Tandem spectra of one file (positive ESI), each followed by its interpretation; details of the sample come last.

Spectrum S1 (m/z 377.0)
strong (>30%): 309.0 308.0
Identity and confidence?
Likely inorganic or metal-containing ion. This scan alone may not settle the call. RT = 449 s Energy setting: 35.

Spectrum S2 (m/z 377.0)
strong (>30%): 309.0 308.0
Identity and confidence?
Likely inorganic or metal-containing ion. This scan alone may not settle the call. RT = 451 s Energy setting: 35.

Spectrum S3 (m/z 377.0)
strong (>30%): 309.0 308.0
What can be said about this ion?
Likely inorganic or metal-containing ion. This scan alone may not settle the call. RT = 452 s Energy setting: 35.

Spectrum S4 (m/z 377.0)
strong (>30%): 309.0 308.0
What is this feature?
Likely inorganic or metal-containing ion. This scan alone may not settle the call. RT = 456 s Energy setting: 35.

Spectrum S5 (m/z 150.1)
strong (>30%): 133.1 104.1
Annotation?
Tentative composition C5H12NO2S+. This scan alone may not settle the call. RT = 456 s Energy setting: 35.

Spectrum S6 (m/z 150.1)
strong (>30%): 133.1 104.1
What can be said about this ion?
Tentative composition C5H12NO2S+. This scan alone may not settle the call. RT = 457 s Energy setting: 35.

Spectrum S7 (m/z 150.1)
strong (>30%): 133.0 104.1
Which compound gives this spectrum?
Tentative composition C5H12NO2S+. This scan alone may not settle the call. RT = 459 s Energy setting: 35.

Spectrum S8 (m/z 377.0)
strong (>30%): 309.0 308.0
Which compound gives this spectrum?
Likely inorganic or metal-containing ion. This scan alone may not settle the call. RT = 459 s Energy setting: 35.

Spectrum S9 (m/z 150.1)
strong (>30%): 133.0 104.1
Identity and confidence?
Tentative composition C5H12NO2S+. This scan alone may not settle the call. RT = 460 s Energy setting: 35.

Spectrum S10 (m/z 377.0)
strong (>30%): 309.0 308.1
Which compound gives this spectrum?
Likely inorganic or metal-containing ion. This scan alone may not settle the call. RT = 460 s Energy setting: 35.

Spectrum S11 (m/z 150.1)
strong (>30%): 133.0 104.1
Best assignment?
Tentative composition C5H12NO2S+. This scan alone may not settle the call. RT = 462 s Energy setting: 35.

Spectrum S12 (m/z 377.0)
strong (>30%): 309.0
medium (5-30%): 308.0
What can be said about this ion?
Likely inorganic or metal-containing ion. This scan alone may not settle the call. RT = 462 s Energy setting: 35.

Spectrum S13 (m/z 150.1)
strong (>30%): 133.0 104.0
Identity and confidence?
Tentative composition C5H12NO2S+. This scan alone may not settle the call. RT = 463 s Energy setting: 35.

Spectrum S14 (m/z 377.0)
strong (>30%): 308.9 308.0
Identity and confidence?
Likely inorganic or metal-containing ion. This scan alone may not settle the call. RT = 464 s Energy setting: 35.

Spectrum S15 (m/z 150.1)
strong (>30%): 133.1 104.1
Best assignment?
Tentative composition C5H12NO2S+. This scan alone may not settle the call. RT = 465 s Energy setting: 35.

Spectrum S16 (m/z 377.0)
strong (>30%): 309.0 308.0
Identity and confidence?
Likely inorganic or metal-containing ion. This scan alone may not settle the call. RT = 465 s Energy setting: 35.

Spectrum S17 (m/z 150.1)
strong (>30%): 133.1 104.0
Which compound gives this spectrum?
Tentative composition C5H12NO2S+. RT = 466 s Energy setting: 35.

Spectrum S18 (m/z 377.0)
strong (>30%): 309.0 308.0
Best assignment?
Likely inorganic or metal-containing ion. This scan alone may not settle the call. RT = 467 s Energy setting: 35.

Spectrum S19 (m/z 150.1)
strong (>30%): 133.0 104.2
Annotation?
Tentative composition C5H12NO2S+. This scan alone may not settle the call. RT = 468 s Energy setting: 35.

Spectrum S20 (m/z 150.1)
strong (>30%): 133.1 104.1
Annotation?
Tentative composition C5H12NO2S+. This scan alone may not settle the call. RT = 469 s Energy setting: 35.

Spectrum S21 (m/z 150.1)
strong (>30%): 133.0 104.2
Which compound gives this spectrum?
Tentative composition C5H12NO2S+. This scan alone may not settle the call. RT = 471 s Energy setting: 35.

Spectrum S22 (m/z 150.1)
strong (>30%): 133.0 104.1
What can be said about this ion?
Tentative composition C5H12NO2S+. This scan alone may not settle the call. RT = 473 s Energy setting: 35.

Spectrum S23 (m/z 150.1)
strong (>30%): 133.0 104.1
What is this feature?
Tentative composition C5H12NO2S+. This scan alone may not settle the call. RT = 474 s Energy setting: 35.

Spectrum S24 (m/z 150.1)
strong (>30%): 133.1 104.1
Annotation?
Tentative composition C5H12NO2S+. This scan alone may not settle the call. RT = 479 s Energy setting: 35.

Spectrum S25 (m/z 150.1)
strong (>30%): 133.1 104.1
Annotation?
Tentative composition C5H12NO2S+. This scan alone may not settle the call. RT = 481 s Energy setting: 35.

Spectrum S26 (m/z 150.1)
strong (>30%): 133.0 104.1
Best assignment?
Tentative composition C5H12NO2S+. This scan alone may not settle the call. RT = 483 s Energy setting: 35.

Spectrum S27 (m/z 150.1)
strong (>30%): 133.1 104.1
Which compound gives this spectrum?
Tentative composition C5H12NO2S+. This scan alone may not settle the call. RT = 484 s Energy setting: 35.

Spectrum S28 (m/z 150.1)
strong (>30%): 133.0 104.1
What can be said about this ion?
Tentative composition C5H12NO2S+. This scan alone may not settle the call. RT = 486 s Energy setting: 35.

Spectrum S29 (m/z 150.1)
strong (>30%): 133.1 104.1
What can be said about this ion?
Tentative composition C5H12NO2S+. This scan alone may not settle the call. RT = 487 s Energy setting: 35.

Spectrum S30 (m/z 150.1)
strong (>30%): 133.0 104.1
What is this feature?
Tentative composition C5H12NO2S+. This scan alone may not settle the call. RT = 489 s Energy setting: 35.

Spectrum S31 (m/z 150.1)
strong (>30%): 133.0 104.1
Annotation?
Tentative composition C5H12NO2S+. RT = 491 s Energy setting: 35.

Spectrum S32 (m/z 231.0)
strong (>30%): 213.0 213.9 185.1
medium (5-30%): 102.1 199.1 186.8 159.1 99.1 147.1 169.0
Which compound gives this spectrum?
Tentative composition C6H8KO7+. Another ion of the same compound would help confirm this. RT = 494 s Energy setting: 35.

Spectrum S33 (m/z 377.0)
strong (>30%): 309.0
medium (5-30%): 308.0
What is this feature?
Likely inorganic or metal-containing ion. This scan alone may not settle the call. RT = 496 s Energy setting: 35.

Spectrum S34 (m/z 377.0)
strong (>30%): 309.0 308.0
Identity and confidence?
Likely inorganic or metal-containing ion. This scan alone may not settle the call. RT = 498 s Energy setting: 35.

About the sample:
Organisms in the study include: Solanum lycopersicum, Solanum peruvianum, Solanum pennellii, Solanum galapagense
Acquired on: LTQ-FT (Thermo Fisher Scientific)
This injection: organism: Solanum pimpinellifolium; cultivar: LA1589; tissue: fruit
Data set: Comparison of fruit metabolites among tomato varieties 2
